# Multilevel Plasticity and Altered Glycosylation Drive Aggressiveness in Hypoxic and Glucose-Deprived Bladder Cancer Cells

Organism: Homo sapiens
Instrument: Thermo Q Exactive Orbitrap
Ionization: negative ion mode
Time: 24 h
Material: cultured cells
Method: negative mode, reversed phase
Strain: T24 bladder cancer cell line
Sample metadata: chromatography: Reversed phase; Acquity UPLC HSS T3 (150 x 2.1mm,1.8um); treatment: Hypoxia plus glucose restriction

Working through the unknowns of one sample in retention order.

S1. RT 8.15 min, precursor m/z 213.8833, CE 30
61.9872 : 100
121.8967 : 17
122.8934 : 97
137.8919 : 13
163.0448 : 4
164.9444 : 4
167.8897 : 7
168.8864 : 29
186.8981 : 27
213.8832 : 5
Likely inorganic or metal-containing ion. Confidence 0.80.

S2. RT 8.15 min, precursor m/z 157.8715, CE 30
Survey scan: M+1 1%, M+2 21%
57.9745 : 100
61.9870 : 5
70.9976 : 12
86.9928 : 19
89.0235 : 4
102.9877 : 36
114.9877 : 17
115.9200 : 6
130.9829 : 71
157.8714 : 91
Likely inorganic or metal-containing ion. Confidence 0.80.

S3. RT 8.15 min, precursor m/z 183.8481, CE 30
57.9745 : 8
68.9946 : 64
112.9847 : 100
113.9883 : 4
Likely inorganic or metal-containing ion. Confidence 0.80.

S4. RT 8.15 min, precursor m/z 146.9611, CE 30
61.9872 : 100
Likely inorganic or metal-containing ion. Confidence 0.80. The spectrum may be mixed.

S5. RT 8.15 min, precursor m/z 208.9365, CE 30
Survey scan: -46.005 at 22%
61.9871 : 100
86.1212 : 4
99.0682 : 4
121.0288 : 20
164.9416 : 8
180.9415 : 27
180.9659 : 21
Likely inorganic or metal-containing ion. Confidence 0.80.

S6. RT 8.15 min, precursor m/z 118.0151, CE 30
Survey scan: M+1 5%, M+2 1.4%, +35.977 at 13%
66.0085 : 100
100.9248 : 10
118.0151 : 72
Ion formula C3H4NO4-; adduct and structure open. This scan alone may not settle the call.

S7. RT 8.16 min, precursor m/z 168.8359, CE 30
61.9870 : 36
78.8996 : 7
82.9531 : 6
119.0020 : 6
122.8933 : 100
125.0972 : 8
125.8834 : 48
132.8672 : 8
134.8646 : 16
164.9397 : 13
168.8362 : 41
Likely inorganic or metal-containing ion. Confidence 0.80. The spectrum may be mixed.

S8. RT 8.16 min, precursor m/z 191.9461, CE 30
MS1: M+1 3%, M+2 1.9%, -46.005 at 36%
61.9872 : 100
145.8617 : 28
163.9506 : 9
Likely inorganic or metal-containing ion. Confidence 0.80.

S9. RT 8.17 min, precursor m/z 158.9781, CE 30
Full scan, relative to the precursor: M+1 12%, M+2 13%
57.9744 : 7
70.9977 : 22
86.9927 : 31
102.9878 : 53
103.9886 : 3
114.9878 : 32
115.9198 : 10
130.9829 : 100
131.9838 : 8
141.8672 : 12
Mass differences fit CO to 130.9829, CO2 to 114.9878. Formula: undetermined. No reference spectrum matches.

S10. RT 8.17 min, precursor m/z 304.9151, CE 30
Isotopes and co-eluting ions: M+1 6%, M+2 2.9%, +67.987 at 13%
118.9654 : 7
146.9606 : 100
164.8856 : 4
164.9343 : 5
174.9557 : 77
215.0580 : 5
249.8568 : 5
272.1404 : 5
Likely inorganic or metal-containing ion. Confidence 0.80.

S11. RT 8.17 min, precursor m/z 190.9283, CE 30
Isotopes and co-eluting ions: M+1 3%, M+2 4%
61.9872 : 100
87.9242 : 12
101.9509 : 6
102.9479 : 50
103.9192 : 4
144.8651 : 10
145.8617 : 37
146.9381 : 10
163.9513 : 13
Likely inorganic or metal-containing ion. Confidence 0.80.

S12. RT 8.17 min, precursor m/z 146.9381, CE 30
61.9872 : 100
Likely inorganic or metal-containing ion. This scan alone may not settle the call. Confidence 0.75. The spectrum may be mixed.

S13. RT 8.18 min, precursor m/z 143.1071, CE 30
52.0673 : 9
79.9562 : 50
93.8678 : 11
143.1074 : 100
Likely inorganic or metal-containing ion. This scan alone may not settle the call. Confidence 0.78. The spectrum may be mixed.

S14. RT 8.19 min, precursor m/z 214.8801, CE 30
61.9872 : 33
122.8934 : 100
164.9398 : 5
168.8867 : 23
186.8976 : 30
Likely inorganic or metal-containing ion. Confidence 0.80.

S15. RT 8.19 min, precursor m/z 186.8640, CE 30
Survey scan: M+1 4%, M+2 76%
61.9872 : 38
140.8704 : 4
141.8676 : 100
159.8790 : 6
Likely inorganic or metal-containing ion. Confidence 0.80.

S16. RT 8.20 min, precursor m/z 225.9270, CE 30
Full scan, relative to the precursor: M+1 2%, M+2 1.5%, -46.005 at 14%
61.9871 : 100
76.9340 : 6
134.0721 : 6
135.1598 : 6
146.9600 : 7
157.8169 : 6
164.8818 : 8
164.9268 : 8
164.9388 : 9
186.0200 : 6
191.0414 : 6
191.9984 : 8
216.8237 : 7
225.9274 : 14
Likely inorganic or metal-containing ion. This scan alone may not settle the call. Confidence 0.78.

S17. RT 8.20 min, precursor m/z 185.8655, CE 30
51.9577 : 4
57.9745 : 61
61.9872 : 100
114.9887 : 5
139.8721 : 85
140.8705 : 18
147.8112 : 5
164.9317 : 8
Likely inorganic or metal-containing ion. This scan alone may not settle the call. Confidence 0.61. The spectrum may be mixed.

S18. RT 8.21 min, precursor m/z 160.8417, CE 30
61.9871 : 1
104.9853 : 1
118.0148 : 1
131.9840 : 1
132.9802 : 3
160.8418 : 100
Likely inorganic or metal-containing ion. Confidence 0.80.

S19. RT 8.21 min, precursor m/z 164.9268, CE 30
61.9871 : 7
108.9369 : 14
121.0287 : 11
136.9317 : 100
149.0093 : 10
Likely inorganic or metal-containing ion. Confidence 0.80. The spectrum may be mixed.
